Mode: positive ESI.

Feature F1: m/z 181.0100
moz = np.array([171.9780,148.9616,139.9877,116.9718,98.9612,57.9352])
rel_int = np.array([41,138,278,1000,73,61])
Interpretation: Reads as inorganic or metal-containing ion. Confidence 0.80. Eluted at 11.7 min.

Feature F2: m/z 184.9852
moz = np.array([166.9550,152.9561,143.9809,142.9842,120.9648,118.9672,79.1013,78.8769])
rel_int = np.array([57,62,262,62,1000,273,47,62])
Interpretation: Reads as inorganic or metal-containing ion. Confidence 0.80. Eluted at 11.4 min.

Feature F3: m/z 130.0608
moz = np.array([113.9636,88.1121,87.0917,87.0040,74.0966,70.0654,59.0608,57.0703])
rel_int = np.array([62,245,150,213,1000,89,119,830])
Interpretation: Composition C4H8N3O2+; not identified further. This scan alone may not settle the call. Eluted at 11.8 min.

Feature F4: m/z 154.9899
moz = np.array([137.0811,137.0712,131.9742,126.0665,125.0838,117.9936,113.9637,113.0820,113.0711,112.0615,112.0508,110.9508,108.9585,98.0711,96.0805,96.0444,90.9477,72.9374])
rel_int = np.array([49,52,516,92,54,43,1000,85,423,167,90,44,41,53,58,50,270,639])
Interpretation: Likely iron adduct ion: FeC4H7N2O+. Confidence 0.94. Eluted at 11.7 min.

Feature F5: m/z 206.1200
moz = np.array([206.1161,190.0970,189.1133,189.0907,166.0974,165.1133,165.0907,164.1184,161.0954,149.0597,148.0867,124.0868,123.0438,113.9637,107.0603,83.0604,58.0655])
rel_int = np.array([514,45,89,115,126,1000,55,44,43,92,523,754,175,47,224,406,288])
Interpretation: Fragments with one fitting formula: 58.0655 C3H8N+. Eluted at 11.8 min.

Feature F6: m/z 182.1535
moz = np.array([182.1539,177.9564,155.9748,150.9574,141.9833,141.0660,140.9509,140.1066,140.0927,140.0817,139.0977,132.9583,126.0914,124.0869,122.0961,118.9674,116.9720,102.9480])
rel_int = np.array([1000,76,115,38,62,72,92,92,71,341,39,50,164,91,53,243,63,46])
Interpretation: Tentative composition C11H20NO+. The call may need more than this one scan. Eluted at 11.8 min.

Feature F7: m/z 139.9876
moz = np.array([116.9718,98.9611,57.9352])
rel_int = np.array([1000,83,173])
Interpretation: Reads as inorganic or metal-containing ion. Confidence 0.80. Eluted at 11.6 min.

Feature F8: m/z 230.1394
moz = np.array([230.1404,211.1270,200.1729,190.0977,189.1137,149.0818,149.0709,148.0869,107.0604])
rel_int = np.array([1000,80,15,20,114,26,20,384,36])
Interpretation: Tentatively Cc1cc(Nc2cc(C)nc(C)n2)nc(C)n1 (C12H15N5, [M+H]+). Confidence 0.51. Eluted at 11.7 min.
Peaks:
107.0604: C6H7N2+ (loss of C6H9N3)
148.0869: C8H10N3+ (loss of C4H6N2)
149.0818: C7H9N4+ (loss of C5H7N)
189.1137: C10H13N4+ (loss of C2H3N)
230.1404: precursor
Candidates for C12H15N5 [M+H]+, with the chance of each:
Cc1cc(Nc2cc(C)nc(C)n2)nc(C)n1 51%
something else 49%

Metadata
Organism: Homo sapiens
Mass spectrometer: Q Exactive
Preparation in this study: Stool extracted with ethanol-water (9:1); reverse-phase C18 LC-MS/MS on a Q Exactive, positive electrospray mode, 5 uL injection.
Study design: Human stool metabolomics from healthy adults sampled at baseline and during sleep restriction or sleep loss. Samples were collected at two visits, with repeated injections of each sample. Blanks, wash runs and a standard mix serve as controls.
Run details: method: C18 reverse phase, positive mode, Q Exactive; time: visit 2; material: stool; extract: ethanol-water (9:1); treatment: sleep restriction/sleep loss
Title: ONR Primary - Stool
